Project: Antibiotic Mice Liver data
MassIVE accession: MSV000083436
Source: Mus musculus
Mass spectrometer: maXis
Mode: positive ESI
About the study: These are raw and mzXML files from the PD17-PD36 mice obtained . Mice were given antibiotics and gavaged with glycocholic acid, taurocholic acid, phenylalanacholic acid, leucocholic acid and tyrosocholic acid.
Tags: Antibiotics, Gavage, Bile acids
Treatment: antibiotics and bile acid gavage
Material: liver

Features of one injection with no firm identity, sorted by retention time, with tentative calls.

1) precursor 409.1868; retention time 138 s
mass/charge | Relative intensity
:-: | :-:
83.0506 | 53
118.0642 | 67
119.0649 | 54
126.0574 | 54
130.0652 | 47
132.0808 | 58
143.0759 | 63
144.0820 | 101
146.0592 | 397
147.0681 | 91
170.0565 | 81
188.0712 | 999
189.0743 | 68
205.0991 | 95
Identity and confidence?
Composition C22H25N4O4+; not identified further. This ion alone may not settle the call.

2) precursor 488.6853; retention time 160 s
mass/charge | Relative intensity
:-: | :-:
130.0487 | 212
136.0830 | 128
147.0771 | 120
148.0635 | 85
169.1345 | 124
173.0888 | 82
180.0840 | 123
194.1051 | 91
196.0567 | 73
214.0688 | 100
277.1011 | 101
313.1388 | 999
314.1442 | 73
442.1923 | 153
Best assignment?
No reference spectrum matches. Formula: undetermined. By mass alone: 130.0487 C5H8NO3+.

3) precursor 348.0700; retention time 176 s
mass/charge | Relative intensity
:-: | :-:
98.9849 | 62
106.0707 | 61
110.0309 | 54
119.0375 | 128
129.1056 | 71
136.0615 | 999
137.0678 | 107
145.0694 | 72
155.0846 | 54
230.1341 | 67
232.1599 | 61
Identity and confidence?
[M+H]+ of C10H14N5O7P; a weak lead is adenosine 5'-monophosphate, Nc1ncnc2c1ncn2C1OC(COP(=O)(O)O)C(O)C1O or something close to it. (p = 0.66).
Possible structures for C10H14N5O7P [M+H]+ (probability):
  28% 2'-Adenylic acid, Nc1ncnc2c1ncn2C1OC(CO)C(O)C1OP(=O)(O)O
  6% 3'-AMP, Nc1ncnc2c1ncn2C1OC(CO)C(OP(=O)(O)O)C1O
  4% adenosine 5'-monophosphate, Nc1ncnc2c1ncn2C1OC(COP(=O)(O)O)C(O)C1O
  62% other
Fragment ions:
  136.0615: C5H6N5+
